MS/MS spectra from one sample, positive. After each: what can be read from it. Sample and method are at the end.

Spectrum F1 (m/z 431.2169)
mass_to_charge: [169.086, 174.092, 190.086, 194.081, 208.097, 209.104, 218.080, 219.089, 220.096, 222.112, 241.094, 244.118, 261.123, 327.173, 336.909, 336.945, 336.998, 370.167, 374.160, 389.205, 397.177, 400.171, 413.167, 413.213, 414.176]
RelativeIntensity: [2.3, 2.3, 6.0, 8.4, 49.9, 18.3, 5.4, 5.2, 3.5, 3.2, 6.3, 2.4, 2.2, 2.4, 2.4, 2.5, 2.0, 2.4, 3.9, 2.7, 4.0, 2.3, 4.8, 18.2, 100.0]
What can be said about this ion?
Ion formula C23H31N2O6+; adduct and structure open. Elutes at 3.9 min.

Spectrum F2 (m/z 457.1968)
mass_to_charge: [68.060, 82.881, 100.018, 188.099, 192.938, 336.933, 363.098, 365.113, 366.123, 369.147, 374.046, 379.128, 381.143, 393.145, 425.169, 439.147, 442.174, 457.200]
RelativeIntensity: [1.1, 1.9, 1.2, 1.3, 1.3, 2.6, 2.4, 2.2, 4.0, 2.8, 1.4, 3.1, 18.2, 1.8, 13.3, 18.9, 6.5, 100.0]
ann: [null, null, null, null, null, null, null, null, "C20H18N2O5+•", "C20H21N2O5+ (loss of C4H8O2)", null, "C21H19N2O5+ (loss of C3H10O2)", "C21H21N2O5+ (loss of C3H8O2)", "C22H21N2O5+ (loss of C2H8O2)", "C23H25N2O6+ (loss of CH4O)", null, "C23H26N2O7+•", "C24H29N2O7+ precursor"]
Annotation?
C24H29N2O7+; most likely C24H28N2O7 as [M+H]+. No structure assigned. A better scan would help confirm this. (p = 0.80). Elutes at 3.9 min.

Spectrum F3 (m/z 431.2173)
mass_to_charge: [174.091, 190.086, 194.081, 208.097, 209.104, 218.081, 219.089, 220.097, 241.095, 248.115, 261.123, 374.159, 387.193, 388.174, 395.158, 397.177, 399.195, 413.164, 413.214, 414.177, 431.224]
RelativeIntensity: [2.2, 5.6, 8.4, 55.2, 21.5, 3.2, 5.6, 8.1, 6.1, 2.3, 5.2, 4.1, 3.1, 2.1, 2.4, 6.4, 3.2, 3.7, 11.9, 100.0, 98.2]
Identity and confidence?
Ion formula C23H31N2O6+; adduct and structure open. Elutes at 3.9 min.

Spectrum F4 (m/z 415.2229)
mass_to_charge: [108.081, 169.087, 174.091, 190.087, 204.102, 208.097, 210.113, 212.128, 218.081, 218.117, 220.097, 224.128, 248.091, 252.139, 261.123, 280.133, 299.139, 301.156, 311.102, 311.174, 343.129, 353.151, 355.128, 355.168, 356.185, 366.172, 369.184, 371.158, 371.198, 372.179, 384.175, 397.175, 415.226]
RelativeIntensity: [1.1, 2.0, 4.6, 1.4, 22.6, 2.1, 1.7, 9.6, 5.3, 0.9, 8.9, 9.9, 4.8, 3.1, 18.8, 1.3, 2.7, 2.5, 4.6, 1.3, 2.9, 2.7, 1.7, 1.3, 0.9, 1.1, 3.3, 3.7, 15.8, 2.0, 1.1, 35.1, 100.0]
ann: [null, "C9H13O3+", "C11H12NO+", null, "C12H14NO2+", "C11H14NO3+", "C11H16NO3+", "C11H18NO3+", "C12H12NO3+", null, "C12H14NO3+", "C12H18NO3+", "C13H14NO4+", "C17H18NO+", "C14H17N2O3+", null, "C17H19N2O3+", "C17H21N2O3+", null, null, "C18H19N2O5+ (loss of C5H12)", "C20H21N2O4+ (loss of C3H10O)", null, null, null, null, null, null, "C21H27N2O4+ (loss of C2H4O)", "C21H26NO5+ (loss of C2H5N)", null, null, "C23H31N2O5+ precursor"]
What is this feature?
Ion formula C23H31N2O5+; adduct and structure open. (p = 0.97). Elutes at 3.9 min.

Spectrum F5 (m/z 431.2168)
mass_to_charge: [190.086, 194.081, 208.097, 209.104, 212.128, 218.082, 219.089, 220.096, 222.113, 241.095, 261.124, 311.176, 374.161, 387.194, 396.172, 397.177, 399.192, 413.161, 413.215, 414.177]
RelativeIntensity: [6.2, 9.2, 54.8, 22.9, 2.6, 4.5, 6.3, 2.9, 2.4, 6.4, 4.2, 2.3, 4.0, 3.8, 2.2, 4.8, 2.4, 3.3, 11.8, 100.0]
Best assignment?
Ion formula C23H31N2O6+; adduct and structure open. Elutes at 3.8 min.

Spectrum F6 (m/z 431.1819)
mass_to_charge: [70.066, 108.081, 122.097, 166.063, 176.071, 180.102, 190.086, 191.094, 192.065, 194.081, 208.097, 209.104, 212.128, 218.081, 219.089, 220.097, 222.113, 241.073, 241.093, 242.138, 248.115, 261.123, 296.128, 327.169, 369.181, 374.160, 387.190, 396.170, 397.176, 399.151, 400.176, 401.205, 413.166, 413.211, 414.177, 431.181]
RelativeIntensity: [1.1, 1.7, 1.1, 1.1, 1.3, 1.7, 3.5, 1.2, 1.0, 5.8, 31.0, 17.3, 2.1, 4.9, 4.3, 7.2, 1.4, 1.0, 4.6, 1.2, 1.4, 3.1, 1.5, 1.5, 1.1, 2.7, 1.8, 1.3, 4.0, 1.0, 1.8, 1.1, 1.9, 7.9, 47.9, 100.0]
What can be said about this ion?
Formula candidates: C22H27N2O7+ 0.42. Elutes at 3.8 min.

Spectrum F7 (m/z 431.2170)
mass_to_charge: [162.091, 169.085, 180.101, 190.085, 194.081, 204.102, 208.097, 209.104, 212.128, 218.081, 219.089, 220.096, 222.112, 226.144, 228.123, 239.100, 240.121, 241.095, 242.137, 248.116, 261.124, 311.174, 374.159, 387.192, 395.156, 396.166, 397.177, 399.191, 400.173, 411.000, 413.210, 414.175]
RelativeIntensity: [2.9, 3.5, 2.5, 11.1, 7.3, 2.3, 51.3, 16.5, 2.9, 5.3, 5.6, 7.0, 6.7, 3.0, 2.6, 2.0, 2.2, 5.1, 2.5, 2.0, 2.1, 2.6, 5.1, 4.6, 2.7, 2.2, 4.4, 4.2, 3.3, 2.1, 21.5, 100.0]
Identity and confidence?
Ion formula C23H31N2O6+; adduct and structure open. Elutes at 3.9 min.

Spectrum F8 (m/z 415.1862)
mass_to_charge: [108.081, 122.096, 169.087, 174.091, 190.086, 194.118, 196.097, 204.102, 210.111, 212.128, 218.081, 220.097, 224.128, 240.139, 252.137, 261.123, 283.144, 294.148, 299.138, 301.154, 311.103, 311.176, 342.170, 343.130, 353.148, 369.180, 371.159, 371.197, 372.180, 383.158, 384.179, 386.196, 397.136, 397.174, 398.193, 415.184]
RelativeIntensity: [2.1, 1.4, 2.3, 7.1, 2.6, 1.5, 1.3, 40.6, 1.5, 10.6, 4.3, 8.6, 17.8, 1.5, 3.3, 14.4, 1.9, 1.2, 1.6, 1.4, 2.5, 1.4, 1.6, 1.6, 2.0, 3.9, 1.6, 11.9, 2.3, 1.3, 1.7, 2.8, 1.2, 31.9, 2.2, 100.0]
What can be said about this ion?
Neutral losses: CO2 to 371.197. By mass alone: 169.087 C9H13O3+, 108.081 C7H10N+. Elutes at 4.0 min.

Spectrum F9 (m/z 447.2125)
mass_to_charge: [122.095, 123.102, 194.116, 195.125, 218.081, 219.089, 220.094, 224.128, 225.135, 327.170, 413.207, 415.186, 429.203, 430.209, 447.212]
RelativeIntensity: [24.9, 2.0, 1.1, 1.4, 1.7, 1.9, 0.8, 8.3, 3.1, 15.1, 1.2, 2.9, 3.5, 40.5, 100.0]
ann: [null, null, null, null, "C12H12NO3+", null, null, "C12H18NO3+", null, "C19H23N2O3+", null, "C22H27N2O6+ (loss of CH4O)", "C23H29N2O6+ (loss of H2O)", "C23H30N2O6+•", "C23H31N2O7+ precursor"]
What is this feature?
Ion formula probably C23H31N2O7+. (p = 0.82). Elutes at 3.8 min.

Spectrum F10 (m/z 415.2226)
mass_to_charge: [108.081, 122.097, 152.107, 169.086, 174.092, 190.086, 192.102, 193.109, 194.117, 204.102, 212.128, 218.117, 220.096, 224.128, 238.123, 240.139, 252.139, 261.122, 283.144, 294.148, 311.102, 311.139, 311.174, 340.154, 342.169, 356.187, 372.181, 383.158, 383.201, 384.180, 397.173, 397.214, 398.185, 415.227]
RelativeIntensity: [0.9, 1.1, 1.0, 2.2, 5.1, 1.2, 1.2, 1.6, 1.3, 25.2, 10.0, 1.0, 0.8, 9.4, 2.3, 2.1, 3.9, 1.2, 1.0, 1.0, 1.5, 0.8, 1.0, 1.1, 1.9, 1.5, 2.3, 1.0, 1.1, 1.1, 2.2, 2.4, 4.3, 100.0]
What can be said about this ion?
Formula candidates: C23H31N2O5+ 0.80. Top candidate: [M+H]+ of C23H30N2O5. Under C23H31N2O5+: main product ions: 397.214 C23H29N2O4+, 384.180 C22H26NO5+, 372.181 C21H26NO5+, 356.187 C21H26NO4+, 342.169 C20H24NO4+, 340.154 C20H22NO4+, 294.148 C19H20NO2+, 283.144 C17H19N2O2+, 261.122 C14H17N2O3+, 252.139 C17H18NO+, 240.139 C16H18NO+, 238.123 C16H16NO+, 224.128 C12H18NO3+, 218.117 C13H16NO2+, 212.128 C11H18NO3+, 204.102 C12H14NO2+, 194.117 C11H16NO2+, 192.102 C11H14NO2+, 190.086 C11H12NO2+, 174.092 C11H12NO+, 169.086 C9H13O3+, 122.097 C8H12N+. Elutes at 4.0 min.

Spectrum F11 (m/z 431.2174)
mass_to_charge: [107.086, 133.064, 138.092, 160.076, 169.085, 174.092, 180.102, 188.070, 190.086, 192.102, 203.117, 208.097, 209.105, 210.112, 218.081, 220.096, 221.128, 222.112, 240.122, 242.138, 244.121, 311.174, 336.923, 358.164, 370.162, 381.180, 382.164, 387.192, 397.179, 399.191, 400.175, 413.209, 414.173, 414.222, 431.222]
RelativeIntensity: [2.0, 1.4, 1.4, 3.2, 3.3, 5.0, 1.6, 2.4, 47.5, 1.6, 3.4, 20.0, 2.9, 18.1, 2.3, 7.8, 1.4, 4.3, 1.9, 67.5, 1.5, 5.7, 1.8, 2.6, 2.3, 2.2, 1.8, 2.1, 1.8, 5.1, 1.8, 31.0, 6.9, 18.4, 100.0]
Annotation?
Formula candidates: C23H31N2O6+ 0.86. Top candidate: [M+H]+ of C23H30N2O6. Under C23H31N2O6+: assigned ions: 413.209 C23H29N2O5+, 399.191 C22H27N2O5+, 311.174 C19H23N2O2+, 242.138 C12H20NO4+, 222.112 C12H16NO3+, 220.096 C12H14NO3+, 210.112 C11H16NO3+, 208.097 C11H14NO3+, 203.117 C12H15N2O+, 190.086 C11H12NO2+, 174.092 C11H12NO+, 169.085 C9H13O3+, 160.076 C10H10NO+. Elutes at 4.0 min.

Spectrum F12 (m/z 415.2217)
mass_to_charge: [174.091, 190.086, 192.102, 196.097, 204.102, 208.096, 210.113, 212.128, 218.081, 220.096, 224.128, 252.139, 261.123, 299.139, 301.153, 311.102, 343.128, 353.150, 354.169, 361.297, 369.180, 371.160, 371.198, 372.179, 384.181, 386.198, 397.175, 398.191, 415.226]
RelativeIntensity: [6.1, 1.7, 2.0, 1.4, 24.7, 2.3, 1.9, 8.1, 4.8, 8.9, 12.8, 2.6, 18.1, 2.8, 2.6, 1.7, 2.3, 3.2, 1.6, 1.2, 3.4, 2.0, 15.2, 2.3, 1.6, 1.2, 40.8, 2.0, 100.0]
ann: ["C11H12NO+", "C11H12NO2+", "C11H14NO2+", null, "C12H14NO2+", "C11H14NO3+", "C11H16NO3+", "C11H18NO3+", "C12H12NO3+", "C12H14NO3+", "C12H18NO3+", "C17H18NO+", "C14H17N2O3+", "C17H19N2O3+", null, null, "C18H19N2O5+ (loss of C5H12)", "C20H21N2O4+ (loss of C3H10O)", null, null, "C21H25N2O4+ (loss of C2H6O)", "C20H23N2O5+ (loss of C3H8)", "C21H27N2O4+ (loss of C2H4O)", "C21H26NO5+ (loss of C2H5N)", null, null, null, null, "C23H31N2O5+ precursor"]
Identity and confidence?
Ion formula C23H31N2O5+; adduct and structure open. (p = 0.97). Elutes at 4.0 min.

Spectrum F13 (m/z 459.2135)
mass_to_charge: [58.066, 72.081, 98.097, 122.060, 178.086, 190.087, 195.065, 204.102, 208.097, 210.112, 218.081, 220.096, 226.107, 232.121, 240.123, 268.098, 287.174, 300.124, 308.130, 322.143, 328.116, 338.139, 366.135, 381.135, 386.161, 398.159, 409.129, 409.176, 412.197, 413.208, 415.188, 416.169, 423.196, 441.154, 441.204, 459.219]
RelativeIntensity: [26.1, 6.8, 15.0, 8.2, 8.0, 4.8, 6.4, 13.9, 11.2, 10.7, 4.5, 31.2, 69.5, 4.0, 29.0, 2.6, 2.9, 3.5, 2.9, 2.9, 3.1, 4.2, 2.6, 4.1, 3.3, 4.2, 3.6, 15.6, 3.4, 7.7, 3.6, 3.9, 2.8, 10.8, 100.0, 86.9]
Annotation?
Neutral losses: H2O to 441.204. Formula candidates: C24H31N2O7+ 0.81. Top candidate: [M+H]+ of C24H30N2O7. Under C24H31N2O7+: fragment formulas: 441.204 C24H29N2O6+, 413.208 C23H29N2O5+, 409.176 C23H25N2O5+, 398.159 C22H24NO6+, 381.135 C22H21O6+, 338.139 C20H20NO4+, 240.123 C12H18NO4+, 226.107 C11H16NO4+, 220.096 C12H14NO3+, 218.081 C12H12NO3+, 210.112 C11H16NO3+, 208.097 C11H14NO3+, 204.102 C12H14NO2+, 195.065 C10H11O4+, 190.087 C11H12NO2+, 178.086 C10H12NO2+, 122.060 C7H8NO+, 98.097 C6H12N+, 72.081 C4H10N+, 58.066 C3H8N+. Elutes at 4.0 min.

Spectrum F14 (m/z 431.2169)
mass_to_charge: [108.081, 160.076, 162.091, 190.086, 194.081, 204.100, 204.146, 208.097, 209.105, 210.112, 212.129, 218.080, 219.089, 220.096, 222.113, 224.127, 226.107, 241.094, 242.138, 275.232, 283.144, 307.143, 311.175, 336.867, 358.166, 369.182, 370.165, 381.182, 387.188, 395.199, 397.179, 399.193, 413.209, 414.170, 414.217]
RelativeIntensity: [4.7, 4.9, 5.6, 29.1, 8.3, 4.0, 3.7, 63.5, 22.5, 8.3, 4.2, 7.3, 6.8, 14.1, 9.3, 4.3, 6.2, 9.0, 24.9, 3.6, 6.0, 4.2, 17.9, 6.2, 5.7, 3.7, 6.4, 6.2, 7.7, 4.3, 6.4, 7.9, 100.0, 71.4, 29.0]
ann: ["C7H10N+", "C10H10NO+", "C10H12NO+", "C11H12NO2+", "C10H12NO3+", null, null, "C11H14NO3+", "C11H15NO3+•", "C11H16NO3+", "C11H18NO3+", null, null, "C12H14NO3+", "C12H16NO3+", null, "C11H16NO4+", null, null, null, "C17H19N2O2+", null, "C19H23N2O2+", null, "C20H24NO5+ (loss of C3H7NO)", null, "C21H24NO5+ (loss of C2H7NO)", "C22H25N2O4+ (loss of CH6O2)", null, "C23H27N2O4+ (loss of 2 H2O)", null, "C22H27N2O5+ (loss of CH4O)", "C23H29N2O5+ (loss of H2O)", null, "C23H30N2O5+•"]
Annotation?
C23H31N2O6+; most likely C23H30N2O6 as [M+H]+. No structure assigned. (p = 0.82). Elutes at 4.0 min.

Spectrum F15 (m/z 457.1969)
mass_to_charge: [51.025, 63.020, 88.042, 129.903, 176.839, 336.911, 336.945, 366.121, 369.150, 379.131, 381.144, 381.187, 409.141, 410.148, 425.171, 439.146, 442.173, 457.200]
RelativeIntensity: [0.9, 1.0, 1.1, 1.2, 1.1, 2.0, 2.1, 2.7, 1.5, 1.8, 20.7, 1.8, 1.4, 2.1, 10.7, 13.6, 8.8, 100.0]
ann: [null, null, null, null, null, null, null, "C20H18N2O5+•", null, "C21H19N2O5+ (loss of C3H10O2)", "C21H21N2O5+ (loss of C3H8O2)", null, "C22H21N2O6+ (loss of C2H8O)", "C22H22N2O6+•", "C23H25N2O6+ (loss of CH4O)", null, "C23H26N2O7+•", "C24H29N2O7+ precursor"]
What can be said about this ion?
C24H29N2O7+; most likely C24H28N2O7 as [M+H]+. No structure assigned. A better scan would help confirm this. (p = 0.80). Elutes at 3.9 min.

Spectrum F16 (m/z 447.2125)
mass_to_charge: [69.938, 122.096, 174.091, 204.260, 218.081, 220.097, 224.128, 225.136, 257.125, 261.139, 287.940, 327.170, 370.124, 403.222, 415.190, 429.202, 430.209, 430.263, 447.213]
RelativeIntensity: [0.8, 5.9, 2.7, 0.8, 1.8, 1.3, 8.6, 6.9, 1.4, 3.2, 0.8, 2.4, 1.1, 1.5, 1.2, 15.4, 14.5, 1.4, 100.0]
ann: [null, "C8H12N+", "C11H12NO+", null, "C12H12NO3+", "C12H14NO3+", "C12H18NO3+", "C12H19NO3+•", null, null, null, "C19H23N2O3+", null, "C22H31N2O5+ (loss of CO2)", null, "C23H29N2O6+ (loss of H2O)", "C23H30N2O6+•", null, "C23H31N2O7+ precursor"]
Best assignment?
Ion formula probably C23H31N2O7+. (p = 0.82). Elutes at 4.0 min.

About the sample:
Organism: Ochrosia elliptica
Mass spectrometer: Orbitrap Fusion
Material: stem
Setting: botanical garden, adult live plants
Title: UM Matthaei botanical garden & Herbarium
